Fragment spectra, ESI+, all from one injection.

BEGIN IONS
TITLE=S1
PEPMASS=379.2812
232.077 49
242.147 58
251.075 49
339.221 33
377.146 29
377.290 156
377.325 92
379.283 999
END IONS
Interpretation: Ion formula probably C21H40NaO4+. This ion alone may not settle the call. Observed at 7.4 min.

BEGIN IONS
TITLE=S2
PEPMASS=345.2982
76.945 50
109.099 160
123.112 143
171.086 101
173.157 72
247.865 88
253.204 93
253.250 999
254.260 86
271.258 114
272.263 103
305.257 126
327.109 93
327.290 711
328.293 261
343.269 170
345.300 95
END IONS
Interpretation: Tentatively the lipid MG 17:0 (C20H40O4, [M+H]+). (p = 0.52). Observed at 7.6 min.
Peaks:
- 345.300: precursor
- 327.290: C20H39O3+ loss of H2O
- 253.250: C17H33O+ loss of C3H8O3

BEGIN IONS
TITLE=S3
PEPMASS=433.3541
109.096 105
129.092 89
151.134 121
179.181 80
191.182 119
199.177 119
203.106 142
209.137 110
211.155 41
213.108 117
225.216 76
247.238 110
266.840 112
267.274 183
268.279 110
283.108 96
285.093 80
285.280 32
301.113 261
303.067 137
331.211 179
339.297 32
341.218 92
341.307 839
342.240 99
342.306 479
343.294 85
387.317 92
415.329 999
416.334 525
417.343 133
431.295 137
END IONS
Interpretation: Ion formula probably C24H49O6+. This scan alone may not settle the call. Some main peaks are unassigned, so the spectrum may be mixed. Observed at 7.5 min.

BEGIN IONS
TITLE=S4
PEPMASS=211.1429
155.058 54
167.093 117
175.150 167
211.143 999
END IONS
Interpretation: Ion formula probably C11H19N2O2+. This scan alone may not settle the call. Observed at 7.6 min.

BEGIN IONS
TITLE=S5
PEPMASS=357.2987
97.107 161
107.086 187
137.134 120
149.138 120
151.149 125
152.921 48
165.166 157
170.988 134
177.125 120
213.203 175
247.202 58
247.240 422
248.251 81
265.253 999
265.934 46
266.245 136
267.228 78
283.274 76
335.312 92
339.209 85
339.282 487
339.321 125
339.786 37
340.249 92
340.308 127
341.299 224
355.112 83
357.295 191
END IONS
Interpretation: C21H41O4+; most likely C21H40O4 as [M+H]+. No structure assigned. Observed at 7.5 min.

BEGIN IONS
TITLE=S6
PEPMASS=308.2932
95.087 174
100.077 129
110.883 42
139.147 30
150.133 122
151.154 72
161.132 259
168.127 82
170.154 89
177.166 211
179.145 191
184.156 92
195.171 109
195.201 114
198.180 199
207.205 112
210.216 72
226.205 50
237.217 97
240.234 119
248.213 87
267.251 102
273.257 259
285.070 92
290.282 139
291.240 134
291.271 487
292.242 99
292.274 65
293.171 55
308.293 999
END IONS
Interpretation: Ion formula probably C20H38NO+. Observed at 7.5 min.

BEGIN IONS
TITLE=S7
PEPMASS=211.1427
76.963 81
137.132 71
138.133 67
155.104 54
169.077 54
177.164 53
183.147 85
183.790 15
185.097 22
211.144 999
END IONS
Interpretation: The ion is C11H19N2O2+. This scan alone may not settle the call. Observed at 7.4 min.

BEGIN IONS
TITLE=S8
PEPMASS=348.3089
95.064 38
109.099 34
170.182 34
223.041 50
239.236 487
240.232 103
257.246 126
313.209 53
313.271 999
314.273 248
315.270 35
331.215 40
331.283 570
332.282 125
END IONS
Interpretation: Tentatively the lipid MG 16:0 (C19H38O4, [M+NH4]+). (p = 0.55). Observed at 7.2 min.
Peaks:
- 332.282: C18H38NO4+ loss of CH4
- 331.283: C19H39O4+ loss of NH3
- 313.271: C19H37O3+ loss of H2O + NH3
- 257.246: C16H33O2+ loss of C3H9NO2
- 239.236: C16H31O+

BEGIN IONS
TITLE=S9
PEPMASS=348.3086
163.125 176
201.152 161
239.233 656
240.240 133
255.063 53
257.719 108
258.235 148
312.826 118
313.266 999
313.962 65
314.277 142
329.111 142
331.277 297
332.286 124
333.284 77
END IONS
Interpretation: Ion formula probably C19H42NO4+. This scan alone may not settle the call. Some main peaks are unassigned, so the spectrum may be mixed. Observed at 7.3 min.

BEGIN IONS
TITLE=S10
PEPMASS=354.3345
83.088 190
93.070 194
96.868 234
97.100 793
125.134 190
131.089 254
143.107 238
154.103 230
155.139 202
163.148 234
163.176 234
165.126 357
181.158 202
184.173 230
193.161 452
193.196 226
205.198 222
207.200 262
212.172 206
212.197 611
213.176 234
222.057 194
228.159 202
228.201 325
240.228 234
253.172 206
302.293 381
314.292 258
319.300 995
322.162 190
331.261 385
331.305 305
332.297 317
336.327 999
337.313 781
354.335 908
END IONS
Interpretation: Ion formula probably C22H44NO2+. Observed at 7.4 min.

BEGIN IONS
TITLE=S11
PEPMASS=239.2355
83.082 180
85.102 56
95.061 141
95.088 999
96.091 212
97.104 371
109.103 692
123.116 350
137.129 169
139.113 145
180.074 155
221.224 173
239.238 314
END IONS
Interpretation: The ion is C16H31O+. This scan alone may not settle the call. Some main peaks are unassigned, so the spectrum may be mixed. Observed at 7.2 min.

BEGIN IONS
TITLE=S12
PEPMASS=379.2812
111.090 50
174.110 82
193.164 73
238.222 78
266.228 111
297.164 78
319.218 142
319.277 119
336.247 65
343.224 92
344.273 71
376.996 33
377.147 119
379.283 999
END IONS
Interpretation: The ion is C21H40NaO4+. This ion alone may not settle the call. Observed at 7.5 min.

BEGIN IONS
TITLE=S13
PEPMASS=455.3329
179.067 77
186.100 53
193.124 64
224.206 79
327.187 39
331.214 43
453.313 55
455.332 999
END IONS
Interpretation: Ion formula probably C24H48NaO6+. This ion alone may not settle the call. Observed at 7.5 min.

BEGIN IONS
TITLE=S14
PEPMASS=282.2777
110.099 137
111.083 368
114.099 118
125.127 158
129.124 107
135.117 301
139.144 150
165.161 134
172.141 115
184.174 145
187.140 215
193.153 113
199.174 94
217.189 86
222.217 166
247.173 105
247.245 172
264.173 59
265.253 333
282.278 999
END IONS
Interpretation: Ion formula probably C18H36NO+. Some main peaks are unassigned, so the spectrum may be mixed. Observed at 7.4 min.

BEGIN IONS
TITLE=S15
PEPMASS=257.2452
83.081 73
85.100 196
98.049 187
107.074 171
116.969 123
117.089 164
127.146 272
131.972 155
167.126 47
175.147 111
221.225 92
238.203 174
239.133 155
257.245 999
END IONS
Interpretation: The ion is C16H33O2+. This scan alone may not settle the call. Observed at 7.2 min.

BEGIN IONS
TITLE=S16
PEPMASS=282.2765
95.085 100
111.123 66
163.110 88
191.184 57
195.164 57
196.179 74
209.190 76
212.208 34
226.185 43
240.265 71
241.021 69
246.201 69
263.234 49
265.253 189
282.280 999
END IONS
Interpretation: The ion is C18H36NO+. This scan alone may not settle the call. Observed at 7.3 min.

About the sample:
Acquired on: maXis
Study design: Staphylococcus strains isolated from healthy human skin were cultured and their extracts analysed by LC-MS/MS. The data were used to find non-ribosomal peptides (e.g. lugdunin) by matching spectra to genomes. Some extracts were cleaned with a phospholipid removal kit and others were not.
Run type: blank
Title: Staphylococcus healthy skin isolates
